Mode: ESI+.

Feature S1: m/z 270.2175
225.1603 100 C12H21N2O2+ (loss of C2H7N)
270.2177 89 C14H28N3O2+ precursor
172.9526 31
200.9838 29
168.1022 27 C9H14NO2+
218.9957 18
95.0857 17 C7H11+
207.1497 17 C12H19N2O+ (loss of C2H9NO)
81.0701 16 C6H9+
113.9638 12
190.9633 12
164.0346 11
98.0602 10 C5H8NO+
257.0102 9
228.9793 9
140.1073 9 C8H14NO+
131.9744 9
126.0917 8 C7H12NO+
79.0545 7 C6H7+
93.0700 7 C7H9+
264.9878 7
154.9422 7
C14H28N3O2+; most likely C14H27N3O2 as [M+H]+. No structure assigned. This scan alone may not settle the call. tR 15.5 min.

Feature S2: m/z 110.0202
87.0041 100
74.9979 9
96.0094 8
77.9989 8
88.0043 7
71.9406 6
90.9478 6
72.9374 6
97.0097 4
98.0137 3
Probably not a sample metabolite as such: magnesium adduct ion, MgC2H4N3O+. This scan alone may not settle the call. tR 15.5 min.

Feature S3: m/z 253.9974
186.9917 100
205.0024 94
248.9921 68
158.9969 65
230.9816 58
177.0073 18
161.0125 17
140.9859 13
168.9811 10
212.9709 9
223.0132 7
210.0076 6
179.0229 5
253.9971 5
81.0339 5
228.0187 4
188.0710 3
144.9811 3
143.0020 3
Reads as metal adduct ion. tR 15.5 min.

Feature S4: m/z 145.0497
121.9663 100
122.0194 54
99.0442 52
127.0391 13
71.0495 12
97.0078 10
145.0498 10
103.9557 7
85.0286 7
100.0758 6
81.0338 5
Ion formula C6H9O4+; adduct and structure open. Some main peaks are unassigned, so the spectrum may be mixed. tR 15.5 min.

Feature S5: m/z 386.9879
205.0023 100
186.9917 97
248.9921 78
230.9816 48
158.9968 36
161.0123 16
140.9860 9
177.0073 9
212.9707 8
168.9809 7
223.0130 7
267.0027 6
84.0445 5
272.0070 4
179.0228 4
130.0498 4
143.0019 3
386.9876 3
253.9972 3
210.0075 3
Reads as metal adduct ion. tR 15.6 min.

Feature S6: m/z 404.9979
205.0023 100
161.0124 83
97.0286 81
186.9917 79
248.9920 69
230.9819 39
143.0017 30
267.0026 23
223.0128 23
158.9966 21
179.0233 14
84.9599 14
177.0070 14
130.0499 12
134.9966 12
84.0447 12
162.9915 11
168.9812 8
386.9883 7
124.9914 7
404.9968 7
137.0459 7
Low-mass fragments fit 137.0459 C5H5N4O+, 130.0499 C5H8NO3+, 97.0286 C5H5O2+, 84.0447 C4H6NO+. Tentative formulas, best first: C11H9N4O11S+ (score 0.08, explains 93%). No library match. tR 15.6 min.

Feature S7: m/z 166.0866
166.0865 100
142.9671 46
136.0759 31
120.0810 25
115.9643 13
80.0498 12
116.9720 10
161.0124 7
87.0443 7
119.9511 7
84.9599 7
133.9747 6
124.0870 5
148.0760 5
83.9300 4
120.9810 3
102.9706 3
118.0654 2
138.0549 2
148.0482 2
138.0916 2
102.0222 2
Ion formula C9H12NO2+; adduct and structure open. tR 15.6 min.

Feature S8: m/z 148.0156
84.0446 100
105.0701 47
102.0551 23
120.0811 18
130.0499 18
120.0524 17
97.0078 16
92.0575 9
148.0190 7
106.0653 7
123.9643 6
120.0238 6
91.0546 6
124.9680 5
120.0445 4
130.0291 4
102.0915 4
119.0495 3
Low-mass fragments fit 84.0446 C4H6NO+. Formula: undetermined. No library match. tR 15.6 min.

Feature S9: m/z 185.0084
185.0084 100 C7H5O6+ precursor
97.0286 31 C5H5O2+ (loss of C2O4)
141.0184 18 C6H5O4+ (loss of CO2)
116.9721 4
158.9971 4
71.0133 3 C3H3O2+
117.9800 3
139.0758 2
157.0135 2 C6H5O5+ (loss of CO)
84.9600 2
97.0647 2
95.0128 2 C5H3O2+ (loss of C2H2O4)
177.0074 2
125.0604 2
167.0697 1
111.0442 1
167.0339 1
121.0651 1
111.0075 1
83.0494 1
113.0233 1
86.0601 1
[M+H]+ of C7H4O6; a weak lead is Chelidonic acid, O=C(O)c1cc(=O)cc(C(=O)O)o1 or something close to it. tR 15.6 min.
Ranked candidates for C7H4O6 [M+H]+: Chelidonic acid, O=C(O)c1cc(=O)cc(C(=O)O)o1: 41%; 4-oxopyran-2,3-dicarboxylic acid, O=C(O)c1occc(=O)c1C(=O)O: 29%; 4-oxopyran-2,5-dicarboxylic acid, O=C(O)c1cc(=O)c(C(=O)O)co1: 4%; none of these: 26%

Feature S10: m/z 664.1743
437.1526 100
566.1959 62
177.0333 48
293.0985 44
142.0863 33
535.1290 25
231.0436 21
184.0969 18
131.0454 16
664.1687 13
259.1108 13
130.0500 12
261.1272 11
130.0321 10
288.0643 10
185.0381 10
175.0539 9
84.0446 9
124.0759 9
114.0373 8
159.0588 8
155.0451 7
Mass differences fit H3PO4 to 566.1959. Low-mass fragments fit 155.0451 C6H7N2O3+, 130.0500 C5H8NO3+, 124.0759 C7H10NO+, 84.0446 C4H6NO+. Formula: undetermined. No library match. tR 15.6 min.

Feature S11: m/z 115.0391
115.0392 100 C5H7O3+ precursor
87.0442 82 C4H7O2+ (loss of CO)
71.0295 29
74.9379 9
92.9483 8
91.9997 7
80.0346 6
72.0282 5
87.0079 5 C3H3O3+ (loss of C2H4)
72.9374 5
90.9479 5
97.0648 4
73.9379 4
97.0285 4 C5H5O2+ (loss of H2O)
110.9588 4
91.9483 3
108.9584 3
70.0656 3
C5H7O3+; most likely C5H6O3 as [M+H]+. No structure assigned. tR 15.6 min.

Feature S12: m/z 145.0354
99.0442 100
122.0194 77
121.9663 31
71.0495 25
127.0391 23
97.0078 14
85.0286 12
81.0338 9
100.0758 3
Low-mass fragments fit 99.0442 C5H7O2+, 85.0286 C4H5O2+, 71.0495 C4H7O+. Formula: undetermined. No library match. tR 15.6 min.

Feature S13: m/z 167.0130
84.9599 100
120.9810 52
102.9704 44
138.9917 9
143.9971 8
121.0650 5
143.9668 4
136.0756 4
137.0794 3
Reads as inorganic or metal-containing ion. tR 15.6 min.

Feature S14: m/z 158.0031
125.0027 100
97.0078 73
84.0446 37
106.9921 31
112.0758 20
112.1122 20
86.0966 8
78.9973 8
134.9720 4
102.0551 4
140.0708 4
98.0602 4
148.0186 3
Formula: undetermined. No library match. tR 15.6 min.

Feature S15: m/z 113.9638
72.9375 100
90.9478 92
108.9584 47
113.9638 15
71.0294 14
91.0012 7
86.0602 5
Probably not a sample metabolite as such: iron adduct ion, FeC2H4NO+. tR 15.7 min.

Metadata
Organism: Solanum lycopersicum
Acquired on: Q Exactive
Method: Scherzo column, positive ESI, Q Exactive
Material: Placenta
Extract: methanol-water (1:1)
Data set: Tomato Endophyte Positive Mode
MassIVE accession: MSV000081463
